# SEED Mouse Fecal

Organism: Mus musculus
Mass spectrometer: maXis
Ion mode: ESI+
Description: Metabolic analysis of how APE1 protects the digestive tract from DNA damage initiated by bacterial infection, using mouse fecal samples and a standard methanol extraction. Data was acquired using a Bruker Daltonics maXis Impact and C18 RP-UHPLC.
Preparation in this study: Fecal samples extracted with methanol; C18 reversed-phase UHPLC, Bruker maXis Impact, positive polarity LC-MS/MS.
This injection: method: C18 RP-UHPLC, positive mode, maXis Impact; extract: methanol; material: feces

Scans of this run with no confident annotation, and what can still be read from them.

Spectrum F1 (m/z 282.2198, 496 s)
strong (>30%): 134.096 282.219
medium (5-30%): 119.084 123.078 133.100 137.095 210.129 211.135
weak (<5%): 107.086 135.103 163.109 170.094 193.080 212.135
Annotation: [M+H]+ of C20H27N; best candidate, uncertain: N-phenyl-4-(2,4,4-trimethylpentan-2-yl)aniline, CC(C)(C)CC(C)(C)c1ccc(Nc2ccccc2)cc1. Estimated probability 0.55.
Peak assignments: 107.086: C8H11+ loss of C12H17N | 119.084: C9H11+ loss of C11H17N | 133.100: C10H13+ loss of C10H15N | 134.096: C9H12N+ loss of C11H16 | 210.129: C15H16N+ loss of C5H12 | 282.219: precursor
Ranked candidates for C20H27N [M+H]+: 55% N-phenyl-4-(2,4,4-trimethylpentan-2-yl)aniline, CC(C)(C)CC(C)(C)c1ccc(Nc2ccccc2)cc1 | 10% DBDPA, CC(C)(C)c1ccc(Nc2ccc(C(C)(C)C)cc2)cc1 | 6% 4-(2-methylheptan-2-yl)-N-phenylaniline, CCCCCC(C)(C)c1ccc(Nc2ccccc2)cc1 | 29% other

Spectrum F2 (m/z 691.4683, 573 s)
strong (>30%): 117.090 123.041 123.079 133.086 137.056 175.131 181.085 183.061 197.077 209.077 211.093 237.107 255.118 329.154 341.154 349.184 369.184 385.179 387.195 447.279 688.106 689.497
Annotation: Not annotated.

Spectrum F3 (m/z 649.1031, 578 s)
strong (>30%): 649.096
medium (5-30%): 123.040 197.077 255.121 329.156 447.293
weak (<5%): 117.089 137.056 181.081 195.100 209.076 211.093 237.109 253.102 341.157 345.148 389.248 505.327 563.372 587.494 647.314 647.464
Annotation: Ranked ion formulas (unconfirmed): C26H26NaO18+ (score 0.08, explains 73%).

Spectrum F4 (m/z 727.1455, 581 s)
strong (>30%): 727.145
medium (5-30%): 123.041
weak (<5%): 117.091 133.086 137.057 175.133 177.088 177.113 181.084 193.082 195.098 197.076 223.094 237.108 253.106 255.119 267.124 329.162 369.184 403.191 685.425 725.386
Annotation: Not annotated.

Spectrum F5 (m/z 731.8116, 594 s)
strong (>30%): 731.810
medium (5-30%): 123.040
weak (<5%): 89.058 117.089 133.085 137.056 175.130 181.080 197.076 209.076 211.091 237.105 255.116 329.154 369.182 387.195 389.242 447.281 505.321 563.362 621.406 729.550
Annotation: Low-mass fragments fit 89.058 C4H9O2+.

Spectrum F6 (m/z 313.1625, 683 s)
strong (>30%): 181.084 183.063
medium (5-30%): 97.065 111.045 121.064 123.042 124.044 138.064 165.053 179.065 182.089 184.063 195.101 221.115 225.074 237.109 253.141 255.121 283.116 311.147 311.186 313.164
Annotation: Likely formula C14H26O6 ([M+Na]+, ion C14H26NaO6+). Estimated probability 0.76.
Peak assignments: 97.065: C6H9O+ | 111.045: C6H7O2+ | 121.064: C8H9O+ loss of C6H17NaO5 | 179.065: C8H12NaO3+ loss of C6H14O3 | 181.084: C8H14NaO3+ loss of C6H12O3 | 183.063: C7H12NaO4+ loss of C7H14O2 | 195.101: C11H15O3+ loss of C3H11NaO3 | 225.074: C9H14NaO5+ loss of C5H12O | 253.141: C12H22NaO4+ loss of C2H4O2 | 283.116: C12H20NaO6+ loss of C2H6 | 313.164: precursor

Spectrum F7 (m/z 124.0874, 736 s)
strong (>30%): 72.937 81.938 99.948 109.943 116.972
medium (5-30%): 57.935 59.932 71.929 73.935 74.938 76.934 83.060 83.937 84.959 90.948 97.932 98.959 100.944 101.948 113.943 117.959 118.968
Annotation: Best ion formula, uncertain: C6H10N3+. This scan alone may not settle the call. Some main peaks are unassigned, so the spectrum may be mixed.
